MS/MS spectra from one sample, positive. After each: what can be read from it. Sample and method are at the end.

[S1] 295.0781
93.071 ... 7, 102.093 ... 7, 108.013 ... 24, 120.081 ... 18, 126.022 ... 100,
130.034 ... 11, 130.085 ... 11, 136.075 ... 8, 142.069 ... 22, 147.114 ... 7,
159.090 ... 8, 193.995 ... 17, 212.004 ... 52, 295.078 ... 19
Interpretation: C10H19N2O4S2+; most likely C10H18N2O4S2 as [M+H]+. No structure assigned. This scan alone may not settle the call. Confidence 0.75. Elutes at 1.9 min.
Possible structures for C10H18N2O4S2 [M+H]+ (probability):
- CCC(C)C1=NC(C(=O)NCCS(=O)(=O)O)CS1: 0.34
- none of these: 0.66
Annotated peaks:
- 295.078 = C10H19N2O4S2+ precursor
- 212.004 = C5H10NO4S2+ loss of C5H9N
- 193.995 = C5H8NO3S2+ loss of C5H11NO
- 147.114 = C6H15N2O2+ loss of C4H4O2S2
- 142.069 = C7H12NS+ loss of C3H7NO4S
- 136.075 = C8H10NO+ loss of C2H9NO3S2
- 130.034 = C5H8NOS+ loss of C5H11NO3S
- 126.022 = C2H8NO3S+ loss of C8H11NOS
- 120.081 = C8H10N+ loss of C2H9NO4S2
- 108.013 = C2H6NO2S+ loss of C8H13NO2S
- 102.093 = C5H12NO+ loss of C5H7NO3S2
- 93.071 = C7H9+

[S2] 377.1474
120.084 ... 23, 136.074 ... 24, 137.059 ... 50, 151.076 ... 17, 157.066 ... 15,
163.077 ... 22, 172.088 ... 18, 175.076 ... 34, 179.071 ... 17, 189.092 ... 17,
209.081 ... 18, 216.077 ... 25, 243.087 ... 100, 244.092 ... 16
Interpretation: [M+H]+ of C17H20N4O6; best candidate, uncertain: Riboflavin, Cc1cc2nc3c(=O)[nH]c(=O)nc-3n(CC(O)C(O)C(O)CO)c2cc1C. Likely class: Pteridines and derivatives. Confidence 0.58. Elutes at 1.9 min.
Possible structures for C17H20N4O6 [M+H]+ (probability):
- Riboflavin, Cc1cc2nc3c(=O)[nH]c(=O)nc-3n(CC(O)C(O)C(O)CO)c2cc1C: 0.58
- none of these: 0.42
Annotated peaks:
- 216.077 = C11H10N3O2+ loss of C6H11NO4
- 189.092 = C12H13O2+ loss of C5H8N4O4
- 179.071 = C10H11O3+ loss of C7H10N4O3
- 175.076 = C11H11O2+
- 172.088 = C10H10N3+
- 163.077 = C10H11O2+
- 157.066 = C11H9O+
- 151.076 = C9H11O2+
- 137.059 = C8H9O2+

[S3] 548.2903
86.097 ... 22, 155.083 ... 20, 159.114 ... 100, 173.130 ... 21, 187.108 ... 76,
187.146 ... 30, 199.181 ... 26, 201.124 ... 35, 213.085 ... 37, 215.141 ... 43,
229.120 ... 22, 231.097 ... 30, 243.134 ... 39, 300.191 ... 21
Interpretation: C23H42N5O10+; most likely C23H41N5O10 as [M+H]+. No structure assigned. This scan alone may not settle the call. Confidence 0.87. Elutes at 1.8 min.
Possible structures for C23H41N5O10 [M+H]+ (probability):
- CC(C)CC(NC(=O)C(NC(=O)C(N)CO)C(C)C)C(=O)NC(CCC(=O)O)C(=O)NC(C(=O)O)C(C)O (in silico): 0.11
- none of these: 0.89
Annotated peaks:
- 243.134 = C11H19N2O4+
- 231.097 = C9H15N2O5+
- 229.120 = C10H17N2O4+
- 215.141 = C10H19N2O3+
- 201.124 = C9H17N2O3+
- 199.181 = C11H23N2O+
- 187.146 = C9H19N2O2+
- 187.108 = C8H15N2O3+
- 173.130 = C8H17N2O2+
- 159.114 = C7H15N2O2+
- 155.083 = C7H11N2O2+
- 86.097 = C5H12N+

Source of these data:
Sample origin: Mus musculus
Mass spectrometer: impact
Material: feces
Genotype: ApoE knockout
Data set: ApoE-Knockout Mice Hypoxia Antibiotics
Accession: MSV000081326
